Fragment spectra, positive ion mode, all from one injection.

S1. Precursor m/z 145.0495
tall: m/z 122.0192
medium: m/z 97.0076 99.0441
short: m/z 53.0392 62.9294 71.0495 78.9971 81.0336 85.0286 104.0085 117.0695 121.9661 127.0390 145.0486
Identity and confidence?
Ion formula C6H9O4+; adduct and structure open. Some main peaks are unassigned, so the spectrum may be mixed. RT 252 s.

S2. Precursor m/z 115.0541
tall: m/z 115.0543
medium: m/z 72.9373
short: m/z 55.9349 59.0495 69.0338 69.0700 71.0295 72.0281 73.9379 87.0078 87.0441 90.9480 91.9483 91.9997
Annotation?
Likely inorganic or metal-containing ion. This scan alone may not settle the call. RT 264 s.

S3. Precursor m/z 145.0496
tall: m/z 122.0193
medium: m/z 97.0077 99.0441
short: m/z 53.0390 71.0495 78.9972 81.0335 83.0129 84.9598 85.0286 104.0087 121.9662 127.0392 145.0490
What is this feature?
Ion formula C6H9O4+; adduct and structure open. Some main peaks are unassigned, so the spectrum may be mixed. RT 230 s.

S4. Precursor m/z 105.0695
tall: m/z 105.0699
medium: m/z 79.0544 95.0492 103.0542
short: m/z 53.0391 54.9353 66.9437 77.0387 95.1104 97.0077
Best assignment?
Ion formula C8H9+; adduct and structure open. RT 265 s.

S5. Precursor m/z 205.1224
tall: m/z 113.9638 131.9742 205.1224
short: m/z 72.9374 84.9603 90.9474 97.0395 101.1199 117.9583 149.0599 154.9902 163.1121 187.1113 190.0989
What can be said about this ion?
Likely inorganic or metal-containing ion. RT 357 s.

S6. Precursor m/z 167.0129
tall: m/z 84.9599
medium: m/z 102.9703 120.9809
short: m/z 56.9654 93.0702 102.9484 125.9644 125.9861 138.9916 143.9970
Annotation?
Likely inorganic or metal-containing ion. RT 316 s.

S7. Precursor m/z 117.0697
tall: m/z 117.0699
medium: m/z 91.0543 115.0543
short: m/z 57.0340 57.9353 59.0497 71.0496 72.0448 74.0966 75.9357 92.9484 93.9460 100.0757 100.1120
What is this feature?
Ion formula C9H9+; adduct and structure open. RT 334 s.

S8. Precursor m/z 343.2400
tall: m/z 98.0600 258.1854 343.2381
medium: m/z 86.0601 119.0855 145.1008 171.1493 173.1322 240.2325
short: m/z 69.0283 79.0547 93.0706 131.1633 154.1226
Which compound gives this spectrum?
Small ions: 173.1322 C13H17+, 171.1493 C9H19N2O+, 154.1226 C9H16NO+, 145.1008 C11H13+, 119.0855 C9H11+, 98.0600 C5H8NO+, 93.0706 C7H9+, 86.0601 C4H8NO+, 79.0547 C6H7+. No confident formula. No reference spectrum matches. RT 294 s.

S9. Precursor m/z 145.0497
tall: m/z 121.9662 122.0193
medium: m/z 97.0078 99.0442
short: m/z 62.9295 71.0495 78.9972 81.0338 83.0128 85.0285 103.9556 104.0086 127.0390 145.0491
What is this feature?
Ion formula C6H9O4+; adduct and structure open. Some main peaks are unassigned, so the spectrum may be mixed. RT 297 s.

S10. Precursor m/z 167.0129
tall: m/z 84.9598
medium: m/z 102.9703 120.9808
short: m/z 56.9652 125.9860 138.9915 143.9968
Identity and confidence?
Likely inorganic or metal-containing ion. RT 261 s.

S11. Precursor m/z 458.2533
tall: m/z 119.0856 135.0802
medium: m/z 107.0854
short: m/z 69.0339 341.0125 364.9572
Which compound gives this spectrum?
Formula candidates: C26H36NO6+, score 0.79. Assuming C26H36NO6+: assigned ions: 135.0802 C9H11O+, 119.0856 C9H11+, 107.0854 C8H11+, 69.0339 C4H5O+. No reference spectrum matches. RT 335 s.

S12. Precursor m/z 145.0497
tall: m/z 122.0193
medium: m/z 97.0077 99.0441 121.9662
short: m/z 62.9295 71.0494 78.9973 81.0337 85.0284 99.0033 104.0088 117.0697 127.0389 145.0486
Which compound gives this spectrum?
Ion formula C6H9O4+; adduct and structure open. Some main peaks are unassigned, so the spectrum may be mixed. RT 274 s.

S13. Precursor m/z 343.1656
tall: m/z 132.0444 [C8H6NO+]
medium: m/z 150.0550 [C8H8NO2+] 178.0858 [C10H12NO2+] 251.0819 297.1234 [C17H17N2O3+ (C2H6O lost)]
short: m/z 78.0989 112.9080 225.1009 265.9464 269.0907
Best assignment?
Tentatively CCOC(=O)Nc1ccccc1Cc1ccccc1NC(=O)OCC or a related isomer (C19H22N2O4, [M+H]+). Likely class: Benzene and substituted derivatives. RT 327 s.
Candidates for C19H22N2O4 [M+H]+, with the chance of each: CCOC(=O)Nc1ccccc1Cc1ccccc1NC(=O)OCC: 32%; CCOC(=O)Nc1ccc(Cc2ccc(NC(=O)OCC)cc2)cc1: 26%; CCOC(=O)Nc1ccc(Cc2ccccc2NC(=O)OCC)cc1: 6%; none of these: 36%

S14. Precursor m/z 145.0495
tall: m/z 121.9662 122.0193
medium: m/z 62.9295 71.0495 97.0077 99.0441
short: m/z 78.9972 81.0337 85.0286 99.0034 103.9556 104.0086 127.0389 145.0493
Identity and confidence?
Ion formula C6H9O4+; adduct and structure open. Some main peaks are unassigned, so the spectrum may be mixed. RT 364 s.

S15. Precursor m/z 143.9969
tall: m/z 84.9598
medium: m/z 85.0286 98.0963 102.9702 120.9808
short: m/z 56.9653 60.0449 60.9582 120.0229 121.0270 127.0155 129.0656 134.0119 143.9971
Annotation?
Likely inorganic or metal-containing ion. RT 254 s.

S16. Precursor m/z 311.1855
tall: m/z 209.1174 [C12H17O3+] 237.1124 [C13H17O4+ (C4H10O lost)]
medium: m/z 57.0704 [C4H9+] 153.0548 [C8H9O3+] 255.1224 [C13H19O5+ (C4H8 lost)]
short: m/z 57.0486 63.9079 111.0442 [C6H7O2+] 181.0495 181.1223 191.1075 [C12H15O2+] 293.1746 [C17H25O4+ (H2O lost)] 311.1845 [C17H27O5+ (precursor)]
What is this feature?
C17H27O5+; most likely C17H26O5 as [M+H]+. No structure assigned. RT 312 s.

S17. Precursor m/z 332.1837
tall: m/z 332.1837 [C17H27NNaO4+ (precursor)]
medium: m/z 194.1174 [C11H16NO2+] 212.1287 [C11H18NO3+]
short: m/z 75.9707 85.0968 86.9240 130.1273 167.1069 [C10H15O2+] 176.1065 [C11H14NO+] 260.9205 272.1628 [C15H23NNaO2+ (C2H4O2 lost)]
Annotation?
Tentative composition C17H27NNaO4+. RT 368 s.
Candidates for C17H27NO4 [M+Na]+, with the chance of each: CC(=O)OCCc1ccc(OCC(O)CNC(C)(C)C)cc1: 17%; none of these: 83%

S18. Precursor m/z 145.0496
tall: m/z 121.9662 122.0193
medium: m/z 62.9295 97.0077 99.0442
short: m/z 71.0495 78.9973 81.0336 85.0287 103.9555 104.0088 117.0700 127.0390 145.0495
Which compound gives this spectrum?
Ion formula C6H9O4+; adduct and structure open. Some main peaks are unassigned, so the spectrum may be mixed. RT 320 s.

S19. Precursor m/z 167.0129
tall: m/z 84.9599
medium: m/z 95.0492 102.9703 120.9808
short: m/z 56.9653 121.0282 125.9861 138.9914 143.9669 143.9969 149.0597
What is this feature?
Likely inorganic or metal-containing ion. RT 339 s.

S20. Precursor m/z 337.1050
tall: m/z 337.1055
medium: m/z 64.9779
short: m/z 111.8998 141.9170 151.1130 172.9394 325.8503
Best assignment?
Tentative composition C18H18NaO5+. This scan alone may not settle the call. RT 323 s.

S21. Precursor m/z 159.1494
tall: m/z 57.0704 [C4H9+ (piece *CCCC)] 90.9767 103.0867 [C4H11N2O+ (piece *N(CCCC)N=O)] 117.9597
medium: m/z 76.9333 100.0758 [C5H10NO+ (C3H9N lost)] 135.9700 159.1478 [C8H19N2O+ (precursor)]
short: m/z 53.0027 72.0447 94.9437 102.0915 117.0700 131.0861
Identity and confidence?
[M+H]+ of C8H18N2O, probably N-Nitrosodibutylamine (NDBA), CCCCN(CCCC)N=O. Likely class: Organonitrogen compounds. RT 315 s.
Candidates for C8H18N2O [M+H]+, with the chance of each: N-Nitrosodibutylamine (NDBA), CCCCN(CCCC)N=O: 72%; N,N-bis(2-methylpropyl)nitrous amide, CC(C)CN(CC(C)C)N=O: 9%; none of these: 19%

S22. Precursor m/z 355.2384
tall: m/z 86.0603 [C4H8NO+] 185.1324 [C14H17+] 270.1852 [C18H24NO+ (C4H7NO lost)] 355.2379 [C22H31N2O2+ (precursor)]
medium: m/z 98.0601 [C5H8NO+] 98.0965 [C6H12N+] 112.0756 [C6H10NO+] 119.0858 [C9H11+] 138.0911 [C8H12NO+] 157.1009 [C12H13+] 159.1171 [C12H15+] 165.1389 [C10H17N2+] 183.1492 [C10H19N2O+]
short: m/z 145.1005 [C11H13+]
Annotation?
Tentative composition C22H31N2O2+. RT 289 s.

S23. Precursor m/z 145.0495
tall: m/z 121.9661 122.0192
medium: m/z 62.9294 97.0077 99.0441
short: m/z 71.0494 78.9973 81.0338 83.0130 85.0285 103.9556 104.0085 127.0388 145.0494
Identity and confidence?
Ion formula C6H9O4+; adduct and structure open. Some main peaks are unassigned, so the spectrum may be mixed. RT 342 s.

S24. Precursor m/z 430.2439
tall: m/z 216.1232 [C10H18NO4+]
medium: m/z 102.0912 [C5H12NO+] 115.0393 [C5H7O3+ (piece *C(=O)CCC(=O)OC)] 123.1168 [C9H15+] 159.0653 [C7H11O4+ (piece *CCOC(=O)CCC(=O)OC)] 430.2426 [C21H36NO8+ (precursor)]
short: m/z 81.0700 [C6H9+] 84.0810 [C5H10N+ tetrahydropyridinium (piperidine type)] 89.0597 95.0857 99.0442 [C5H7O2+] 133.0500 176.0918 242.1387
Identity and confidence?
[M+H]+ of C21H35NO8, probably COC(=O)CCC(=O)OCCN1C(C)(C)CC(OC(=O)CCC(=O)OC)CC1(C)C. Likely class: Carboxylic acids and derivatives. RT 191 s.
Candidates for C21H35NO8 [M+H]+, with the chance of each: COC(=O)CCC(=O)OCCN1C(C)(C)CC(OC(=O)CCC(=O)OC)CC1(C)C: 78%; none of these: 22%

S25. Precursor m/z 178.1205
tall: m/z 119.0492 [C8H7O+ (C3H9N lost)] 178.1226 [C11H16NO+ (precursor)]
medium: m/z 58.0656 [C3H8N+] 91.0542 [C7H7+ (C4H9NO lost)]
short: m/z 80.0375 104.0151 107.1439 161.0600 176.2030
Which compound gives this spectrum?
C11H16NO+; most likely C11H15NO as [M+H]+. No structure assigned. RT 202 s.

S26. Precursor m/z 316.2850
tall: m/z 87.0442 [C4H7O2+] 256.2637 [C16H34NO+ (C2H4O2 lost)] 316.2852 [C18H38NO3+ (precursor)]
medium: m/z 88.0758 [C4H10NO+]
short: m/z 52.9112 60.0008 70.0657 [C4H8N+] 97.0168 102.0915 [C5H12NO+] 230.2475 [C14H32NO+ (C4H6O2 lost)] 257.9365
Identity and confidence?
Tentatively 2-[dodecyl(2-hydroxyethyl)amino]ethyl acetate, CCCCCCCCCCCCN(CCO)CCOC(C)=O or a related isomer (C18H37NO3, [M+H]+). RT 323 s.
Candidates for C18H37NO3 [M+H]+, with the chance of each: 2-[dodecyl(2-hydroxyethyl)amino]ethyl acetate, CCCCCCCCCCCCN(CCO)CCOC(C)=O: 35%; none of these: 65%

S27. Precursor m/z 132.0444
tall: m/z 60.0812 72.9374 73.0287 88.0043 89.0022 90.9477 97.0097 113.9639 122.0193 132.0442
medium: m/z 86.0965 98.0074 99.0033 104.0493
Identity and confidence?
Tentative composition C8H6NO+. This spectrum alone may not be enough to confirm it. Some main peaks are unassigned, so the spectrum may be mixed. RT 328 s.

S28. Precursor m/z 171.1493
tall: m/z 72.0447 [C3H6NO+ (C6H13N lost)] 89.0710 [C3H9N2O+ (C6H10 lost)] 171.1492 [C9H19N2O+ (precursor)]
medium: m/z 83.0857 [C6H11+ (C3H8N2O lost)] 97.0076 148.0187
short: m/z 55.0548 [C4H7+] 88.9527 100.1124 117.1276 120.0236 127.9893 130.0079 130.9555
Annotation?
[M+H]+ of C9H18N2O; best candidate, uncertain: 3-Cyclohexyl-1,1-dimethylurea, CN(C)C(=O)NC1CCCCC1. RT 201 s.
Candidates for C9H18N2O [M+H]+, with the chance of each: 3-Cyclohexyl-1,1-dimethylurea, CN(C)C(=O)NC1CCCCC1: 50%; none of these: 50%

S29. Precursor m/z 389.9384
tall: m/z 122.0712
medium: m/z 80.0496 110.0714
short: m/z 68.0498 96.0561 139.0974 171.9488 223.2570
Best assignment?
Small ions: 122.0712 C6H8N3+, 110.0714 C5H8N3+, 80.0496 C5H6N+. Formula candidates: C11H9BrN3O6S+, score 0.09. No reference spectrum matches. RT 206 s.

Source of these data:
MS platform: Q Exactive
This injection: method: C18 reversed-phase, positive mode, Q Exactive DDA; run type: blank
Study: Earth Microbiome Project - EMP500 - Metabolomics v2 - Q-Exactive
